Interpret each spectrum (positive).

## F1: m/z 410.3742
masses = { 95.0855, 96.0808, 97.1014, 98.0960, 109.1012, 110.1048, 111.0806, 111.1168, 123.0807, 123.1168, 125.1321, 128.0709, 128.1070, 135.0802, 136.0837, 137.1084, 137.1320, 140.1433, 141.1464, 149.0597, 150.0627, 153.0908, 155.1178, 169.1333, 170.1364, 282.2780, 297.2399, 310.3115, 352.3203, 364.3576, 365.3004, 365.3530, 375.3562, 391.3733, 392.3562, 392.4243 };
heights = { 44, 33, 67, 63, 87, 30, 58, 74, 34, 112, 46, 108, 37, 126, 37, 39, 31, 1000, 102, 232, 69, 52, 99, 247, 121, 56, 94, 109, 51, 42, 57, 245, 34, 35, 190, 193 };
Neutral losses: CH3NO to 365.3530. Fragments with one fitting formula: 140.1433 C9H18N+, 123.1168 C9H15+, 111.1168 C8H15+, 109.1012 C8H13+, 98.0960 C6H12N+, 97.1014 C7H13+. tR 26.0 min.

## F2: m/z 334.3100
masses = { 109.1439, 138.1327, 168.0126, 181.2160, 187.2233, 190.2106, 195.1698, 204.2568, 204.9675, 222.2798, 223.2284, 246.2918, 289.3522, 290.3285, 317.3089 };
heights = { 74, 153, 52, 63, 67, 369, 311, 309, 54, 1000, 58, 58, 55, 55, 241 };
Ion formula C22H40NO+; adduct and structure open. A better scan would help confirm this. tR 25.9 min.

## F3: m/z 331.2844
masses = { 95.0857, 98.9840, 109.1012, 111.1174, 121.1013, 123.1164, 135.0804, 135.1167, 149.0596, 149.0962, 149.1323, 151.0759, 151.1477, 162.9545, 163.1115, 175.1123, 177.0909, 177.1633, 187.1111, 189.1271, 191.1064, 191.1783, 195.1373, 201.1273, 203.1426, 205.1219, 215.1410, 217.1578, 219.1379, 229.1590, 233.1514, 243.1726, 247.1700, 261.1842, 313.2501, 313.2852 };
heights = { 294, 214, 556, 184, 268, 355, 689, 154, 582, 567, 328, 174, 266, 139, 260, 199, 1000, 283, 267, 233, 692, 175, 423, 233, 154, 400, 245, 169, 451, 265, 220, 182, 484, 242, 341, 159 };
Likely formula C19H38O4 ([M+H]+, ion C19H39O4+). tR 25.8 min.

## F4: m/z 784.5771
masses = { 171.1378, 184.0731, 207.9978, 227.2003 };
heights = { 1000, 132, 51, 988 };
Likely CCCCCCCCCCCC(=O)OCCOCCOCCOCCOCCOCCOCCOCCOCCOCCOC(=O)CCCCCCC or a close isomer (C40H78O13, [M+NH4]+). tR 26.3 min.
Peak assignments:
- 227.2003 = C14H27O2+
- 184.0731 = C9H12O4+•
- 171.1378 = C10H19O2+
Possible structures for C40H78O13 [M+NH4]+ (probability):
- 0.72 CCCCCCCCCCCC(=O)OCCOCCOCCOCCOCCOCCOCCOCCOCCOCCOC(=O)CCCCCCC
- 0.05 CCCCCCCCCCCC(=O)OCCOCCOCCOCCOCCOCCOCCOCCOCCOCCOC(=O)C(CC)CCCC
- 0.23 not listed

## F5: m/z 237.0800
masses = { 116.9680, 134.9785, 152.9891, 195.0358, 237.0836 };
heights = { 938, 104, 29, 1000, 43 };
Probably not a sample metabolite as such: calcium adduct ion, CaC8H21O3S+. tR 26.3 min.

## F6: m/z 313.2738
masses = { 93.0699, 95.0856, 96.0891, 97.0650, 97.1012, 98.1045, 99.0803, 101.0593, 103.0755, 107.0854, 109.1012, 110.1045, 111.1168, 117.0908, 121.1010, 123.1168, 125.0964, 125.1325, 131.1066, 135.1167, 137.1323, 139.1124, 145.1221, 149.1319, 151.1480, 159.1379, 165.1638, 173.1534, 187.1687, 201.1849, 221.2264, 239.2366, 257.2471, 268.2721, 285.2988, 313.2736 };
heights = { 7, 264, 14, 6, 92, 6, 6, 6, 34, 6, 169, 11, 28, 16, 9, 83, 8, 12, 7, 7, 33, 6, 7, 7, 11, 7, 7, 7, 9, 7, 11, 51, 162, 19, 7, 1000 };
Probably MG 16:0, C19H38O4, as [M+H-H2O]+. tR 25.8 min.
Peak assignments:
- 313.2736 = C19H37O3+ precursor
- 257.2471 = C16H33O2+ (loss of C3H4O)
- 239.2366 = C16H31O+ (loss of C3H6O2)
- 221.2264 = C16H29+ (loss of C3H8O3)
- 151.1480 = C11H19+
- 137.1323 = C10H17+
- 125.1325 = C9H17+
- 123.1168 = C9H15+
- 117.0908 = C6H13O2+
- 111.1168 = C8H15+
- 109.1012 = C8H13+
- 103.0755 = C5H11O2+
- 97.1012 = C7H13+
- 95.0856 = C7H11+

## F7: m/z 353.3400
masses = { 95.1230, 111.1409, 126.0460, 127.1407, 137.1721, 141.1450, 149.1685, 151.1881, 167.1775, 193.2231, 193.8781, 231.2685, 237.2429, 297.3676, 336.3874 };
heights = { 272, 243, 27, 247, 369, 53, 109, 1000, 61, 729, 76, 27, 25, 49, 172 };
Ion formula C23H45O2+; adduct and structure open. A better scan would help confirm this. Some main peaks are unassigned, so the spectrum may be mixed. tR 25.6 min.

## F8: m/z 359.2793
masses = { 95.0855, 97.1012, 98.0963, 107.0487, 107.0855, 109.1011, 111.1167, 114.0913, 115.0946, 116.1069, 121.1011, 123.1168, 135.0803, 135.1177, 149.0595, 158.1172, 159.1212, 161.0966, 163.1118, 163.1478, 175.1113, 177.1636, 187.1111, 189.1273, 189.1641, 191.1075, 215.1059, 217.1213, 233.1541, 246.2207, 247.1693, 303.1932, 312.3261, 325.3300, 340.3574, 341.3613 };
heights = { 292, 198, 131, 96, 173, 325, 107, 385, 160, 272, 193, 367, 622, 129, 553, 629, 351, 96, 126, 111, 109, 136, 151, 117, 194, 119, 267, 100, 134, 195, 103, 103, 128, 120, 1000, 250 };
Best ion formula, uncertain: C20H39O5+. This ion alone may not settle the call. tR 25.2 min.
Peak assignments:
- 191.1075 = C12H15O2+
- 189.1641 = C14H21+
- 189.1273 = C13H17O+
- 187.1111 = C13H15O+
- 177.1636 = C13H21+
- 175.1113 = C12H15O+
- 163.1478 = C12H19+
- 163.1118 = C11H15O+
- 161.0966 = C11H13O+
- 149.0595 = C9H9O2+
- 135.1177 = C10H15+
- 135.0803 = C9H11O+
- 123.1168 = C9H15+
- 121.1011 = C9H13+
- 111.1167 = C8H15+
- 109.1011 = C8H13+
- 107.0855 = C8H11+
- 107.0487 = C7H7O+
- 97.1012 = C7H13+
- 95.0855 = C7H11+

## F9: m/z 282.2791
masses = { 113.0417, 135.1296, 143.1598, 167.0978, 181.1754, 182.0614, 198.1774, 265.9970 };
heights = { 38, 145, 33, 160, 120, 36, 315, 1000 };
Best ion formula, uncertain: C18H36NO+. Some main peaks are unassigned, so the spectrum may be mixed. tR 25.4 min.

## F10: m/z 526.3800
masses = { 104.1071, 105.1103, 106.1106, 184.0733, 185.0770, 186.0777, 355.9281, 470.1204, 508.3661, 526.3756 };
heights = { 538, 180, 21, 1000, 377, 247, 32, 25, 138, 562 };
Best ion formula, uncertain: C26H55NO7P+. The selected precursor is its M+2 isotope peak. tR 24.7 min.

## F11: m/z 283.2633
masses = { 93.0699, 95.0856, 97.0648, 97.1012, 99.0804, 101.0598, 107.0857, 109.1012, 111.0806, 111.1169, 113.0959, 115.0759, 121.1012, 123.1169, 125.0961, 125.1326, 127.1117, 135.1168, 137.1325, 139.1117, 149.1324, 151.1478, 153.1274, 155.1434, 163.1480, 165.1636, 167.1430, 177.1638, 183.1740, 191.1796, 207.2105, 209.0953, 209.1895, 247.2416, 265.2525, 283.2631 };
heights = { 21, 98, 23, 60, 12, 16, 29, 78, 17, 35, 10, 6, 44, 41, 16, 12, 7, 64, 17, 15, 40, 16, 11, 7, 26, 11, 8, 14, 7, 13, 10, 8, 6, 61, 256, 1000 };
Probably FA 18:1, C18H34O2, as [M+H]+. tR 25.2 min.
Peak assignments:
- 283.2631 = C18H35O2+ precursor
- 265.2525 = C18H33O+ (loss of H2O)
- 247.2416 = C18H31+ (loss of 2 H2O)
- 165.1636 = C12H21+
- 153.1274 = C10H17O+
- 151.1478 = C11H19+
- 149.1324 = C11H17+
- 139.1117 = C9H15O+
- 137.1325 = C10H17+
- 135.1168 = C10H15+
- 125.1326 = C9H17+
- 125.0961 = C8H13O+
- 123.1169 = C9H15+
- 121.1012 = C9H13+
- 111.1169 = C8H15+
- 111.0806 = C7H11O+
- 109.1012 = C8H13+
- 107.0857 = C8H11+
- 101.0598 = C5H9O2+
- 99.0804 = C6H11O+
- 97.1012 = C7H13+
- 97.0648 = C6H9O+
- 95.0856 = C7H11+
- 93.0699 = C7H9+

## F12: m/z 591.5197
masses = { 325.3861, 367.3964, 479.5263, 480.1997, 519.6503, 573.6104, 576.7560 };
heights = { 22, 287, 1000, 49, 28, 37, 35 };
Reads as inorganic or metal-containing ion. tR 25.7 min.

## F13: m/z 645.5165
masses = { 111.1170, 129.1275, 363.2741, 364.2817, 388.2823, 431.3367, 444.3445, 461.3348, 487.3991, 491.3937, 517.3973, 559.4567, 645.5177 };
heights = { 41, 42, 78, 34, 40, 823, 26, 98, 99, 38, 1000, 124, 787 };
Reads as inorganic or metal-containing ion. A better scan would help confirm this. tR 25.0 min.

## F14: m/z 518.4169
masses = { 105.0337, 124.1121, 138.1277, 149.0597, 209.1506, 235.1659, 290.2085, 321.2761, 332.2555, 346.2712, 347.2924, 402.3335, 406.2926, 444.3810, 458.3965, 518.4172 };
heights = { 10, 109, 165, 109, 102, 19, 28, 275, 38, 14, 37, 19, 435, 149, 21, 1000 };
Fragments with one fitting formula: 138.1277 C9H16N+, 124.1121 C8H14N+. tR 25.4 min.

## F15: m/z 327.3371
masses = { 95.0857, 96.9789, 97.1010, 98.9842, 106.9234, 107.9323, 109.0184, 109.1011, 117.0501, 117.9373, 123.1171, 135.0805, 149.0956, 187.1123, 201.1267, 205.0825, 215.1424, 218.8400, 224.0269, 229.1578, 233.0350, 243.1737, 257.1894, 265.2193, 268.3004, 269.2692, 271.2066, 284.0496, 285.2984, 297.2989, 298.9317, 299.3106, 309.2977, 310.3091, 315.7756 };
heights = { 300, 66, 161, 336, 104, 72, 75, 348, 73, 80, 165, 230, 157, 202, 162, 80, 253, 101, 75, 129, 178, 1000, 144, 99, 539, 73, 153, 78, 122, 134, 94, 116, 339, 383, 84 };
Fragments with one fitting formula: 123.1171 C9H15+, 109.1011 C8H13+, 97.1010 C7H13+, 95.0857 C7H11+. tR 25.9 min.

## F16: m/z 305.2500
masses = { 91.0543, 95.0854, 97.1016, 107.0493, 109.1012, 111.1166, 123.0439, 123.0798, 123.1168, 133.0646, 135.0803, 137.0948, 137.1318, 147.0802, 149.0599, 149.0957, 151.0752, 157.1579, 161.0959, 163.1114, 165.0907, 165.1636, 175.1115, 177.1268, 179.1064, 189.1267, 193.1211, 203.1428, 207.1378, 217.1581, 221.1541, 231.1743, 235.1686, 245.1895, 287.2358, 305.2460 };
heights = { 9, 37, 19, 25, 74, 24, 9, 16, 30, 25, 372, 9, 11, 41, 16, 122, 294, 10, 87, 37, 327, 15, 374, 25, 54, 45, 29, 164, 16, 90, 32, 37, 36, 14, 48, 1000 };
Best ion formula, uncertain: C20H33O2+. tR 26.0 min.
Peak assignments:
- 305.2460 = C20H33O2+ precursor
- 287.2358 = C20H31O+ (loss of H2O)
- 235.1686 = C15H23O2+ (loss of C5H10)
- 231.1743 = C16H23O+ (loss of C4H10O)
- 221.1541 = C14H21O2+ (loss of C6H12)
- 217.1581 = C15H21O+ (loss of C5H12O)
- 207.1378 = C13H19O2+ (loss of C7H14)
- 203.1428 = C14H19O+
- 193.1211 = C12H17O2+
- 189.1267 = C13H17O+
- 179.1064 = C11H15O2+
- 177.1268 = C12H17O+
- 175.1115 = C12H15O+
- 165.1636 = C12H21+
- 165.0907 = C10H13O2+
- 163.1114 = C11H15O+
- 161.0959 = C11H13O+
- 151.0752 = C9H11O2+
- 149.0957 = C10H13O+
- 149.0599 = C9H9O2+
- 147.0802 = C10H11O+
- 135.0803 = C9H11O+
- 133.0646 = C9H9O+
- 123.1168 = C9H15+
- 123.0798 = C8H11O+
- 111.1166 = C8H15+
- 109.1012 = C8H13+
- 107.0493 = C7H7O+
- 97.1016 = C7H13+
- 95.0854 = C7H11+

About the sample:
Organism: Homo sapiens
Mass spectrometer: LTQ Orbitrap Velos
This injection: treatment: mock infection; method: lipidomics LC-MS/MS positive mode, HSS T3 column, LTQ Orbitrap Velos; material: primary human airway epithelial cells; time: 12 h
Study: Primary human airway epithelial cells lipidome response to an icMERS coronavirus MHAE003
